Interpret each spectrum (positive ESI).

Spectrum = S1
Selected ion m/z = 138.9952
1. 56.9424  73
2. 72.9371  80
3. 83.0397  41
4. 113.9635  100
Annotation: Reads as inorganic or metal-containing ion. Confidence 0.65. Observed at 2.9 min. CE 57.

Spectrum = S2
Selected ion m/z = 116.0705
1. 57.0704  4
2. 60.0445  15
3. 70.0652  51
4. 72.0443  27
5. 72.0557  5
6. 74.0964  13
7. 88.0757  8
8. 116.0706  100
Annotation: Ion formula C5H10NO2+; adduct and structure open. A better scan would help confirm this. Confidence 0.98. Observed at 3.0 min. CE 57.
Fragment ions: 116.0706 = precursor; 88.0757 = C4H10NO+ loss of CO; 72.0443 = C3H6NO+ loss of C2H4O; 70.0652 = C4H8N+ loss of CH2O2; 60.0445 = C2H6NO+ loss of C3H4O; 57.0704 = C4H9+ loss of CHNO2

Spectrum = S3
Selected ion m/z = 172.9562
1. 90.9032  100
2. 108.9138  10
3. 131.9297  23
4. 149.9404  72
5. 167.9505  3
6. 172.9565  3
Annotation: Reads as inorganic or metal-containing ion. Confidence 0.80. Observed at 3.0 min. CE 57.

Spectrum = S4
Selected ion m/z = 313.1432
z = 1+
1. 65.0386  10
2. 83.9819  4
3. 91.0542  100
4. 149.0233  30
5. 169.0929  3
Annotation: Likely Benzyl butyl phthalate, CCCCOC(=O)c1ccccc1C(=O)OCc1ccccc1 or a close isomer (C19H20O4, [M+H]+). Class: Benzene and substituted derivatives. Confidence 0.85. Observed at 3.0 min. CE 57.
Chance of each structure for C19H20O4 [M+H]+: Benzyl butyl phthalate, CCCCOC(=O)c1ccccc1C(=O)OCc1ccccc1, p=0.85; other, p=0.15
Fragment ions: 149.0233 = C8H5O3+; 91.0542 = C7H7+; 65.0386 = C5H5+

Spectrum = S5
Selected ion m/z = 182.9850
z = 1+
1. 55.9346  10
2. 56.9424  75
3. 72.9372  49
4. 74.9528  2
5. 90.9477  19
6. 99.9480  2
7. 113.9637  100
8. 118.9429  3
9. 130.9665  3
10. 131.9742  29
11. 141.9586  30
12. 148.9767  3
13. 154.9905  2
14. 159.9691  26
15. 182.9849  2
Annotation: Reads as inorganic or metal-containing ion. Confidence 0.80. Observed at 3.0 min. CE 57.

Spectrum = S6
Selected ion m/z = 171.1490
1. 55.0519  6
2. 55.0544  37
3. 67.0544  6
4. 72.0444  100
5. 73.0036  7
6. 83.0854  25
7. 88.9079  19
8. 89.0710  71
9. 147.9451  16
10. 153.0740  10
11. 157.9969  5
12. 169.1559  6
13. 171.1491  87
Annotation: Tentatively 3-Cyclohexyl-1,1-dimethylurea, CN(C)C(=O)NC1CCCCC1 (C9H18N2O, [M+H]+). Confidence 0.69. Observed at 3.0 min. CE 57.
Chance of each structure for C9H18N2O [M+H]+: 3-Cyclohexyl-1,1-dimethylurea, CN(C)C(=O)NC1CCCCC1, p=0.69; other, p=0.31
Fragment ions: 171.1491 = precursor; 89.0710 = C3H9N2O+ loss of C6H10; 83.0854 = C6H11+ loss of C3H8N2O; 72.0444 = C3H6NO+ loss of C6H13N; 67.0544 = C5H7+; 55.0544 = C4H7+

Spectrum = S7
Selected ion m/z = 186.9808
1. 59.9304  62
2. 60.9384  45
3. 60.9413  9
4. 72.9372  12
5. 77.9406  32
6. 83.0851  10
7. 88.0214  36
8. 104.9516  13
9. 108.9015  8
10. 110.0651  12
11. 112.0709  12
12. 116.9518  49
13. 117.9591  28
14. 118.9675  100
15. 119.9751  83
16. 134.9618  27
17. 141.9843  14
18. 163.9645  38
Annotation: Reads as inorganic or metal-containing ion. Confidence 0.80. Observed at 3.0 min. CE 57.

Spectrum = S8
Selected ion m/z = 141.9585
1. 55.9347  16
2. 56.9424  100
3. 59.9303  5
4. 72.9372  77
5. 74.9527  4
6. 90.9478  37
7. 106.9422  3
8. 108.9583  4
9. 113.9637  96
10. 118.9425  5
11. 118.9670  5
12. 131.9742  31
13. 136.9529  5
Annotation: Reads as inorganic or metal-containing ion. Confidence 0.80. Observed at 3.0 min. CE 57.

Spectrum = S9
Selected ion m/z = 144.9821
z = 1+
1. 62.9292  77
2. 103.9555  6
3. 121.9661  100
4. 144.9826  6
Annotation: Reads as inorganic or metal-containing ion. Confidence 0.80. Observed at 3.0 min. CE 57.

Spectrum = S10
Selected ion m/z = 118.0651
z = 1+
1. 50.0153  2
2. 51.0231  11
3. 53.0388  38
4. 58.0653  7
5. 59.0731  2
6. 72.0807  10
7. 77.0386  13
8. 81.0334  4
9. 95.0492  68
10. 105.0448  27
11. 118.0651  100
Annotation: Ion formula C8H8N+; adduct and structure open. Observed at 3.0 min. CE 57.

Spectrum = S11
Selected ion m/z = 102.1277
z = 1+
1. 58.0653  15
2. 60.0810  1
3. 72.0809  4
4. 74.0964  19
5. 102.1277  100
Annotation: Likely Triethylamine, CCN(CC)CC (C6H15N, [M+H]+). Confidence 0.77. Observed at 3.0 min. CE 57.
Chance of each structure for C6H15N [M+H]+: Triethylamine, CCN(CC)CC, p=0.77; other, p=0.23
Fragment ions: 102.1277 = precursor; 74.0964 = C4H12N+ loss of C2H4; 72.0809 = C4H10N+ loss of C2H6; 60.0810 = C3H10N+ loss of C3H6; 58.0653 = C3H8N+ loss of C3H8

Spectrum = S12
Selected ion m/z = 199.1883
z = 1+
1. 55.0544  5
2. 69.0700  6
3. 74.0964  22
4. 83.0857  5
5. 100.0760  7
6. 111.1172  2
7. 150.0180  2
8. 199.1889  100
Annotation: Tentatively Azacyclotridecan-2-one, O=C1CCCCCCCCCCCN1 (C12H23NO, [M+H]+). What was isolated is the M+1 isotope of that ion. Confidence 0.54. Observed at 3.0 min. CE 57.

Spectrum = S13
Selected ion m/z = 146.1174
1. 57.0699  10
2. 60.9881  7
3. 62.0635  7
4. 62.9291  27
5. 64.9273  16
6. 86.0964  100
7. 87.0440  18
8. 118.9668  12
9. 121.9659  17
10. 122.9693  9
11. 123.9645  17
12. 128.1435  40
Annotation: Ion formula C7H16NO2+; adduct and structure open. The spectrum may be mixed. Observed at 3.0 min. CE 57.

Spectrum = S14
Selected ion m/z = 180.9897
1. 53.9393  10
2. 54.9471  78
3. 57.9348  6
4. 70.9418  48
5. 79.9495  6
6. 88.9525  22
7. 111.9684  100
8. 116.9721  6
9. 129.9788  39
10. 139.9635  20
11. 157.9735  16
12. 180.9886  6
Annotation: Reads as inorganic or metal-containing ion. Confidence 0.80. Observed at 3.0 min. CE 57.

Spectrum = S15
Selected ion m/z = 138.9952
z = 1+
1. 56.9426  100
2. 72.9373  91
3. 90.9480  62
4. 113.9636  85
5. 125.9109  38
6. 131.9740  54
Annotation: Reads as inorganic or metal-containing ion. Confidence 0.80. Observed at 3.0 min. CE 57.

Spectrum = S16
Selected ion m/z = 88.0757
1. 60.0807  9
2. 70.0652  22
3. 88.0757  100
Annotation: Ion C4H10NO+, likely [M+H]+ of C4H9NO; structure open. Confidence 0.86. Observed at 3.0 min. CE 57.
Fragment ions: 88.0757 = precursor; 70.0652 = C4H8N+ loss of H2O; 60.0807 = C3H10N+ loss of CO

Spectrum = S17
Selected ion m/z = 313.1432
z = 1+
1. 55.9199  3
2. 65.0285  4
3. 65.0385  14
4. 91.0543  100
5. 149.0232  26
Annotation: Likely Benzyl butyl phthalate, CCCCOC(=O)c1ccccc1C(=O)OCc1ccccc1 or a close isomer (C19H20O4, [M+H]+). Confidence 0.85. Observed at 3.0 min. CE 57.
Chance of each structure for C19H20O4 [M+H]+: Benzyl butyl phthalate, CCCCOC(=O)c1ccccc1C(=O)OCc1ccccc1, p=0.85; other, p=0.15
Fragment ions: 149.0232 = C8H5O3+; 91.0543 = C7H7+; 65.0385 = C5H5+

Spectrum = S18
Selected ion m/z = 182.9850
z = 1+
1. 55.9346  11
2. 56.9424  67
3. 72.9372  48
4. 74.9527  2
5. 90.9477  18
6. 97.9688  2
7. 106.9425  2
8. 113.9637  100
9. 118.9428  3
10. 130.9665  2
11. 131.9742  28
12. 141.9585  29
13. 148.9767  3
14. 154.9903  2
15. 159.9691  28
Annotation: Reads as inorganic or metal-containing ion. Confidence 0.80. Observed at 3.0 min. CE 57.

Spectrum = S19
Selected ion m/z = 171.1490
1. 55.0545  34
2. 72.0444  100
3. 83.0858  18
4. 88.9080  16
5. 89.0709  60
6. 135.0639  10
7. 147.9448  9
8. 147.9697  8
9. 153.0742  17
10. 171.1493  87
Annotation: Likely 3-Cyclohexyl-1,1-dimethylurea, CN(C)C(=O)NC1CCCCC1 (C9H18N2O, [M+H]+). Confidence 0.71. Observed at 3.0 min. CE 57.
Chance of each structure for C9H18N2O [M+H]+: 3-Cyclohexyl-1,1-dimethylurea, CN(C)C(=O)NC1CCCCC1, p=0.71; other, p=0.29
Fragment ions: 171.1493 = precursor; 89.0709 = C3H9N2O+ loss of C6H10; 83.0858 = C6H11+ from *C1CCCCC1; 72.0444 = C3H6NO+ loss of C6H13N; 55.0545 = C4H7+

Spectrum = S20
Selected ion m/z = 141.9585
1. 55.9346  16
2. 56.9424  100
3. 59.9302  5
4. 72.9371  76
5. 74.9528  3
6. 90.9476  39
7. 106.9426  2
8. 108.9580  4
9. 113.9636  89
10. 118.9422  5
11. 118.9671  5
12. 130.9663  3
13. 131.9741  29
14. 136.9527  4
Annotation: Reads as inorganic or metal-containing ion. Confidence 0.80. Observed at 3.0 min. CE 57.

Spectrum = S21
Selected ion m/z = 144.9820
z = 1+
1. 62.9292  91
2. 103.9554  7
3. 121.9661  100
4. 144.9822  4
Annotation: Reads as inorganic or metal-containing ion. Confidence 0.80. Observed at 3.1 min. CE 57.

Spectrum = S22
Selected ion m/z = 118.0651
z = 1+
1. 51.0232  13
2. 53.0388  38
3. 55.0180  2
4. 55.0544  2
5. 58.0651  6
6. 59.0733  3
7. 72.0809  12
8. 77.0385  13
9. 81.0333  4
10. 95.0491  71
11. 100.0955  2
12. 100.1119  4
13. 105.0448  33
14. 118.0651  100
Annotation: Ion formula C8H8N+; adduct and structure open. Observed at 3.1 min. CE 57.

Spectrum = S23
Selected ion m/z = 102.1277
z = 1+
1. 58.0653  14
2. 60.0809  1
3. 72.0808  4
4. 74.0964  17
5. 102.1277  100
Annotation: Likely Triethylamine, CCN(CC)CC (C6H15N, [M+H]+). Confidence 0.77. Observed at 3.1 min. CE 57.
Chance of each structure for C6H15N [M+H]+: Triethylamine, CCN(CC)CC, p=0.77; other, p=0.23
Fragment ions: 102.1277 = precursor; 74.0964 = C4H12N+ loss of C2H4; 72.0808 = C4H10N+ loss of C2H6; 60.0809 = C3H10N+ loss of C3H6; 58.0653 = C3H8N+ loss of C3H8

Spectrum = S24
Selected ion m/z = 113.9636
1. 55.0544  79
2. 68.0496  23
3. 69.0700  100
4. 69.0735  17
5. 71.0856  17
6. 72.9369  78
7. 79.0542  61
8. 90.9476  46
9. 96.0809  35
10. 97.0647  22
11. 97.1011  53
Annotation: Probably not a sample metabolite as such: iron adduct ion, FeC2H4NO+. A better scan would help confirm this. Confidence 0.95. The spectrum may be mixed. Observed at 3.1 min. CE 57.

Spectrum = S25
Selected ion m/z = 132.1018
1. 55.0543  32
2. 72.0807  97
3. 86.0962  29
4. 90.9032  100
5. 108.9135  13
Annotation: Ion C6H14NO2+, likely [M+H]+ of C6H13NO2; structure open. Confidence 0.90. Observed at 3.1 min. CE 57.
Chance of each structure for C6H13NO2 [M+H]+: 3-Aminocaproic acid, CCCC(N)CC(=O)O, p=0.33; methyl (2S)-2-aminopentanoate, CCCC(N)C(=O)OC, p=0.04; other, p=0.63
Fragment ions: 86.0962 = C5H12N+ loss of CH2O2; 72.0807 = C4H10N+ loss of C2H4O2; 55.0543 = C4H7+ loss of C2H7NO2

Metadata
Organism or sample type: Homo sapiens
Instrument: Thermo Q Exactive HF hybrid Orbitrap
This injection: material: A549 cells; time: 4 days; treatment: mock infection (DMEM only); strain: A549; genotype: Human
Dataset: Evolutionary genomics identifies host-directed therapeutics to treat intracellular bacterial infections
